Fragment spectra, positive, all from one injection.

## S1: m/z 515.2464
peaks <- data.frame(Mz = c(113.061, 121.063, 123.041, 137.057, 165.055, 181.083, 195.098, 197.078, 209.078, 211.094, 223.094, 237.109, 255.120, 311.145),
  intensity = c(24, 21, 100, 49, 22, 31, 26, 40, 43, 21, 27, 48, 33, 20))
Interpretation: Ion formula probably C21H35N6O9+. This spectrum alone may not be enough to confirm it. Retention time: 10.1 min.
Peak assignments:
121.063 C6H7N3+•
165.055 C9H9O3+
197.078 C6H9N6O2+
211.094 C7H11N6O2+
223.094 C8H11N6O2+
255.120 C9H15N6O3+

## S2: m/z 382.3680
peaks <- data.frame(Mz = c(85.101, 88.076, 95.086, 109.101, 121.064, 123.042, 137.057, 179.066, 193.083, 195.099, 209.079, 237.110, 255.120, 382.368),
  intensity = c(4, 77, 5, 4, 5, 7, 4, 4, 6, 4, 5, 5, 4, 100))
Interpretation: Low-mass fragments fit 95.086 C7H11+, 88.076 C4H10NO+, 85.101 C6H13+. Tentative formulas, best first: C24H48NO2+ (39% of fragment height). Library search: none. Retention time: 10.1 min.

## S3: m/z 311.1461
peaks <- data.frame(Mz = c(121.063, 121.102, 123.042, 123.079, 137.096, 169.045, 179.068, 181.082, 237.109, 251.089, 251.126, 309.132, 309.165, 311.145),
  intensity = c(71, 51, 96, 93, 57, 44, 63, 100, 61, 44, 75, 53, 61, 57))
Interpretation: Low-mass fragments fit 137.096 C9H13O+. No confident formula. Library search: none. Retention time: 10.3 min.

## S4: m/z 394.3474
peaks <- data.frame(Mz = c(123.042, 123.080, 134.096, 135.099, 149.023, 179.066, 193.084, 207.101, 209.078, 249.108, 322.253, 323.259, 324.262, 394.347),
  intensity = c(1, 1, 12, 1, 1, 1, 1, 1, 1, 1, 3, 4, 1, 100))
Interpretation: Tentatively DODPA, CC(C)(C)CC(C)(C)c1ccc(Nc2ccc(C(C)(C)CC(C)(C)C)cc2)cc1 (C28H43N, [M+H]+). Likely class: Benzene and substituted derivatives. This scan alone may not settle the call. Retention time: 10.3 min.
Peak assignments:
134.096 C9H12N+
322.253 C23H32N+ (C5H12 lost)
323.259 C23H33N+•
394.347 precursor
Candidates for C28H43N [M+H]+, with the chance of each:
DODPA, CC(C)(C)CC(C)(C)c1ccc(Nc2ccc(C(C)(C)CC(C)(C)C)cc2)cc1, p=0.64
CCCCCC(C)(C)c1ccc(Nc2ccc(C(C)(C)CCCCC)cc2)cc1, p=0.04
other, p=0.32

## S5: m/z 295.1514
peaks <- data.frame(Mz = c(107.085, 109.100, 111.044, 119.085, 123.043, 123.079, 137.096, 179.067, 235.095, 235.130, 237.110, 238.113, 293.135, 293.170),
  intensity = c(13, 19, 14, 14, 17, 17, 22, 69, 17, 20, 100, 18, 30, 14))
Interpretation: Losses from the precursor: C2H4O2 to 235.130. Low-mass fragments fit 137.096 C9H13O+, 119.085 C9H11+, 109.100 C8H13+, 107.085 C8H11+. No confident formula. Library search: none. Retention time: 10.4 min.

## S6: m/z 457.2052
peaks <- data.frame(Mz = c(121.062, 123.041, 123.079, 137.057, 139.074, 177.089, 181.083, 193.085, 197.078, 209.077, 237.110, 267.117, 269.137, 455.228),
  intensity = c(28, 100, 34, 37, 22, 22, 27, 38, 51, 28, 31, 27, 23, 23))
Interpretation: C20H34NaO10+; most likely C20H34O10 as [M+Na]+. No structure assigned. Retention time: 10.5 min.
Peak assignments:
121.062 C6H10NaO+
177.089 C9H14NaO2+
193.085 C11H13O3+
197.078 C8H14NaO4+

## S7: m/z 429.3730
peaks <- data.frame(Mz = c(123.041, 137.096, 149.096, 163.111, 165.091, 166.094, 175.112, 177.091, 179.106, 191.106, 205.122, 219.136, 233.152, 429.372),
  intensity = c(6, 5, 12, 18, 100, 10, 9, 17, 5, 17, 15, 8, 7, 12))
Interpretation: C29H49O2+; most likely C29H48O2 as [M+H]+. No structure assigned. Likely class: Prenol lipids. Retention time: 10.6 min.
Peak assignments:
137.096 C9H13O+
149.096 C10H13O+
163.111 C11H15O+
165.091 C10H13O2+
175.112 C12H15O+
177.091 C11H13O2+
179.106 C11H15O2+
191.106 C12H15O2+
205.122 C13H17O2+
429.372 precursor
Candidates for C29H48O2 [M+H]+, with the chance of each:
C=C(C)CCCC(C)CCCC(C)CCCC1(C)CCc2c(C)c(O)c(C)c(C)c2O1, p=0.30
C=C(C)C(CCC(C)CCCC(C)C)CCC1(C)CCc2c(C)c(O)c(C)c(C)c2O1, p=0.03
other, p=0.67

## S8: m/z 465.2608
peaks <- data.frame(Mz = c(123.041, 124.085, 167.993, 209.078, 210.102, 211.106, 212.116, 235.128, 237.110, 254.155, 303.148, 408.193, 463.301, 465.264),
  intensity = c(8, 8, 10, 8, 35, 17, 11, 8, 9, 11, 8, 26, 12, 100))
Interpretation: No confident formula. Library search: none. Retention time: 10.7 min.

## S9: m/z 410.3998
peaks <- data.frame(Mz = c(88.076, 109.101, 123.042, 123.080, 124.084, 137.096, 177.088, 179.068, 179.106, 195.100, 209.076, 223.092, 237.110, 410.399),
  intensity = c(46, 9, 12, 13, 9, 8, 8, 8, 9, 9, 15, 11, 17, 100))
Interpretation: Low-mass fragments fit 137.096 C9H13O+, 109.101 C8H13+, 88.076 C4H10NO+. No confident formula. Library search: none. Retention time: 10.7 min.

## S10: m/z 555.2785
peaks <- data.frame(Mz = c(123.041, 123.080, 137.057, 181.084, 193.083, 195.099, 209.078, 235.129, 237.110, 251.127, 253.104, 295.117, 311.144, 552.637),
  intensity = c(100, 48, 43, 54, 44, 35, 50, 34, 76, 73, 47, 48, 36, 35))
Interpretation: No confident formula. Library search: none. Retention time: 10.7 min.

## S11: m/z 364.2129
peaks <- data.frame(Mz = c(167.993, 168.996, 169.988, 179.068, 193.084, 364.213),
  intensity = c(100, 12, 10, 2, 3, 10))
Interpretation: C21H34NS2+; most likely C21H33NS2 as [M+H]+. No structure assigned. Retention time: 10.8 min.
Peak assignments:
167.993 C7H6NS2+
364.213 precursor
Candidates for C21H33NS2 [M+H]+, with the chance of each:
CCCCCCCCCCCCCCSc1nc2ccccc2s1 (in silico), p=0.20
other, p=0.80

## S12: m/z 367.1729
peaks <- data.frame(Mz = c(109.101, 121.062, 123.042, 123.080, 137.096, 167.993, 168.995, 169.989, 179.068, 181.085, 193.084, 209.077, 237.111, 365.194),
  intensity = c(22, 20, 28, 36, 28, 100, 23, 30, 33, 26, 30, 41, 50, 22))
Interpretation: Ion formula probably C17H28NaO7+. This spectrum alone may not be enough to confirm it. Retention time: 10.8 min.
Peak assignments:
109.101 C8H13+
121.062 C6H10NaO+
137.096 C9H13O+
179.068 C8H12NaO3+
193.084 C9H14NaO3+

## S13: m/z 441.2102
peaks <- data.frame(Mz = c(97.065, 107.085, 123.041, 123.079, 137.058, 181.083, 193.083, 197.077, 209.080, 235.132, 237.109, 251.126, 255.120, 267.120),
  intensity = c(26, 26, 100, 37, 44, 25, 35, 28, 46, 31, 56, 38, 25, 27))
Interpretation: Low-mass fragments fit 107.085 C8H11+, 97.065 C6H9O+. No confident formula. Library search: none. Retention time: 10.8 min.

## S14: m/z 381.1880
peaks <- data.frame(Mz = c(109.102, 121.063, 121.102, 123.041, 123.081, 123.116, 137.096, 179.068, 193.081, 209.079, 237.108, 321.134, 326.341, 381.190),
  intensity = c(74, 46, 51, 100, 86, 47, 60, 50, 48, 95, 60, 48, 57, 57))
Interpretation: Ion formula probably C18H30NaO7+. This spectrum alone may not be enough to confirm it. Retention time: 10.8 min.
Peak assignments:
109.102 C8H13+
121.063 C6H10NaO+
121.102 C9H13+
123.116 C9H15+
137.096 C9H13O+
179.068 C8H12NaO3+
381.190 precursor

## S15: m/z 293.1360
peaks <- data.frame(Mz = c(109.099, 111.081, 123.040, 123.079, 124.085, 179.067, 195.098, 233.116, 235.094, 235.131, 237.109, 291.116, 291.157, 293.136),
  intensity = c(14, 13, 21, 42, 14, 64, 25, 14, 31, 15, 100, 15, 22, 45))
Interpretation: Ion formula probably C14H22NaO5+. This ion alone may not settle the call. Retention time: 10.8 min.
Peak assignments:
111.081 C7H11O+
179.067 C8H12NaO3+
195.098 C9H16NaO3+ (C5H6O2 lost)
233.116 C14H17O3+ (H5NaO2 lost)
235.094 C11H16NaO4+ (C3H6O lost)
235.131 C12H20NaO3+ (C2H2O2 lost)
293.136 precursor

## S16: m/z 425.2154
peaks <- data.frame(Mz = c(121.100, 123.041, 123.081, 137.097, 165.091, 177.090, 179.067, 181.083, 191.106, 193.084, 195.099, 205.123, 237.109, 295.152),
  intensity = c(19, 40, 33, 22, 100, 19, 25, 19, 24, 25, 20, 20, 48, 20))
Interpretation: Ion formula probably C20H34NaO8+. This spectrum alone may not be enough to confirm it. Retention time: 10.9 min.
Peak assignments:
121.100 C9H13+
137.097 C9H13O+
165.091 C10H13O2+
177.090 C11H13O2+
179.067 C8H12NaO3+
191.106 C12H15O2+
193.084 C9H14NaO3+
195.099 C9H16NaO3+

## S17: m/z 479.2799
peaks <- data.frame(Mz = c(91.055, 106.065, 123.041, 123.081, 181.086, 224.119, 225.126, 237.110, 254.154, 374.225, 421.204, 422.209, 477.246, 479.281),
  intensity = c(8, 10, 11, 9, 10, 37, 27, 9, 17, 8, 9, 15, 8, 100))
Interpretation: Low-mass fragments fit 106.065 C7H8N+, 91.055 C7H7+. Commonly read as 91.055 (benzyl or tropylium), though other structures fit. No confident formula. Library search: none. Retention time: 10.9 min.

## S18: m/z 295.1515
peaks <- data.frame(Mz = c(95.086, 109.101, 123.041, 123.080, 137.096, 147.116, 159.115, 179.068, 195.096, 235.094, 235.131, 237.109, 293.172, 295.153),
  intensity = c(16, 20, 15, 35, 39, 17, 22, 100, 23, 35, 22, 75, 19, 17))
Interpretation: Ion formula probably C11H23N2O7+. This spectrum alone may not be enough to confirm it. Retention time: 11.0 min.

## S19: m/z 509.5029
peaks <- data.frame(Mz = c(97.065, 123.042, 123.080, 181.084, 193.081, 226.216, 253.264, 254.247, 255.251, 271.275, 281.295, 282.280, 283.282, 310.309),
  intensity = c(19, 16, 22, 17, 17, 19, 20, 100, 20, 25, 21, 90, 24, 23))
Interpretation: C32H65N2O2+; most likely C32H64N2O2 as [M+H]+. No structure assigned. Likely class: Fatty Acyls. This scan alone may not settle the call. Retention time: 11.1 min.
Peak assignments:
97.065 C6H9O+
226.216 C14H28NO+
253.264 C16H33N2+
254.247 C16H32NO+
271.275 C16H35N2O+
281.295 C18H37N2+
282.280 C18H36NO+
310.309 C20H40NO+
Candidates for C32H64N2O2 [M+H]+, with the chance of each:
N-[2-(tetradecanoylamino)ethyl]hexadecanamide, CCCCCCCCCCCCCCCC(=O)NCCNC(=O)CCCCCCCCCCCCC, p=0.45
other, p=0.55

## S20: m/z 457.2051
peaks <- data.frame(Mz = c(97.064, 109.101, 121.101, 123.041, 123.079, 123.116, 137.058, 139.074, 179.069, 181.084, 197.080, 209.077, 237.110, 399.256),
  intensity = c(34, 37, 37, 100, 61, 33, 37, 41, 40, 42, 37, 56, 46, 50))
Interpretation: Ion formula probably C20H34NaO10+. This spectrum alone may not be enough to confirm it. Retention time: 11.2 min.
Peak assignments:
97.064 C6H9O+
109.101 C8H13+
121.101 C9H13+
123.116 C9H15+
197.080 C10H13O4+

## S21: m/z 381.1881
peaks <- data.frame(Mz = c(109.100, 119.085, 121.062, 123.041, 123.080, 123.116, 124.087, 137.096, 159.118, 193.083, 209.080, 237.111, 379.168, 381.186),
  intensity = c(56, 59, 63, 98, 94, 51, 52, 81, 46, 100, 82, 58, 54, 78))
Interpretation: Ion formula probably C18H30NaO7+. This spectrum alone may not be enough to confirm it. Retention time: 11.2 min.
Peak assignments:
119.085 C9H11+
121.062 C6H10NaO+
123.116 C9H15+
137.096 C9H13O+
193.083 C9H14NaO3+
381.186 precursor

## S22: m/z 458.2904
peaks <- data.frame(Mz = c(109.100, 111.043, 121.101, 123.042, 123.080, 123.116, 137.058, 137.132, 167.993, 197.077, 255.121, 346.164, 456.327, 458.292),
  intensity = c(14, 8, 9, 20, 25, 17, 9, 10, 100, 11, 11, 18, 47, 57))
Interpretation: Ion formula probably C27H40NO5+. This spectrum alone may not be enough to confirm it. Retention time: 11.3 min.
Peak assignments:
109.100 C8H13+
121.101 C9H13+
123.116 C9H15+
137.132 C10H17+
346.164 C19H24NO5+
458.292 precursor

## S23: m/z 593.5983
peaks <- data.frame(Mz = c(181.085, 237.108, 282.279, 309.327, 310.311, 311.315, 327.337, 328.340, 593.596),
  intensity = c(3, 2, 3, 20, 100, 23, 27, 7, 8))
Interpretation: Likely CCCCCCCCCCCCCCCCCC(=O)NCCNC(=O)CCCCCCCCCCCCCCCCC or a close isomer (C38H76N2O2, [M+H]+). Likely class: Fatty Acyls. Retention time: 11.3 min.
Peak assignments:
309.327 C20H41N2+
310.311 C20H40NO+
327.337 C20H43N2O+
593.596 precursor
Candidates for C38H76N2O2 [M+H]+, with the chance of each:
CCCCCCCCCCCCCCCCCC(=O)NCCNC(=O)CCCCCCCCCCCCCCCCC, p=0.74
other, p=0.26

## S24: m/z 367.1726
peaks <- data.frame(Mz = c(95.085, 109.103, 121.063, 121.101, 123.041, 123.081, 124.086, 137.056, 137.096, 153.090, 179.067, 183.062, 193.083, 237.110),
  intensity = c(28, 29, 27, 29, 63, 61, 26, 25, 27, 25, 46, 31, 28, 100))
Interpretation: Ion formula probably C17H28NaO7+. This spectrum alone may not be enough to confirm it. Retention time: 11.4 min.
Peak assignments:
95.085 C7H11+
121.063 C6H10NaO+
121.101 C9H13+
137.096 C9H13O+
153.090 C9H13O2+
179.067 C8H12NaO3+
183.062 C7H12NaO4+
193.083 C9H14NaO3+

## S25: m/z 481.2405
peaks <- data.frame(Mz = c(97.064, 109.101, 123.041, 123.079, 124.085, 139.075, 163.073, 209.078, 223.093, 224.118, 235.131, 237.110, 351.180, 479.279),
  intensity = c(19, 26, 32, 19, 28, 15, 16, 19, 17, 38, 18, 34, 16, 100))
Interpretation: Low-mass fragments fit 109.101 C8H13+. No confident formula. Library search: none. Retention time: 11.4 min.

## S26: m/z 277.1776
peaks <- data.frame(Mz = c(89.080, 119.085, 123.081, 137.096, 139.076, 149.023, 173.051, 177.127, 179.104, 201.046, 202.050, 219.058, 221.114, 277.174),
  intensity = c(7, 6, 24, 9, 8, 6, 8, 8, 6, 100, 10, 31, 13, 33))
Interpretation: Losses from the precursor: C4H8 to 221.114. Low-mass fragments fit 139.076 C8H11O2+, 119.085 C9H11+. No confident formula. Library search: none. Retention time: 11.5 min.

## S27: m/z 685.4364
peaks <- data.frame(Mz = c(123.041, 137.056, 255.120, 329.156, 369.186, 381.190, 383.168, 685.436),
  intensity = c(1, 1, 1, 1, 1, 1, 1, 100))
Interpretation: Ion formula probably C42H63NaO4P+. This ion alone may not settle the call. Retention time: 11.5 min.

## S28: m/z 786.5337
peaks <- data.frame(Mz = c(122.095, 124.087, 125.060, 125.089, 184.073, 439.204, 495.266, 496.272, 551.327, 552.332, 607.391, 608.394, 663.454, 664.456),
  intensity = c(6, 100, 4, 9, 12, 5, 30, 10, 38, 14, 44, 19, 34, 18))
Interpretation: Low-mass fragments fit 124.087 C6H10N3+, 122.095 C8H12N+. No confident formula. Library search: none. Retention time: 11.5 min.

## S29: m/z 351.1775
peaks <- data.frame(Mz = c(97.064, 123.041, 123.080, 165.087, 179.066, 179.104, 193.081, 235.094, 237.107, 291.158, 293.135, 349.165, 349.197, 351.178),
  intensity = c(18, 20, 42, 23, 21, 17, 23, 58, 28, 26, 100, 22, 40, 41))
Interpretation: C17H28NaO6+; most likely C17H28O6 as [M+Na]+. No structure assigned. Retention time: 11.6 min.
Peak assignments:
97.064 C6H9O+
179.104 C9H16NaO2+
235.094 C11H16NaO4+
293.135 C14H22NaO5+ (C3H6O lost)
351.178 precursor

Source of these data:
Source given for the study: food metagenome
Instrument: maXis
Preparation in this study: Ethanol extraction; C18 reversed-phase UHPLC; Bruker maXis Impact QTOF, positive polarity, LC-MS and LC-MS/MS.
Sample: setting: Amazon food; material: food; method: C18 RP-UHPLC, maXis Impact, positive mode; food: Boiled fish; extract: ethanol
Data set: UrbanizationGradient Foods
Accession: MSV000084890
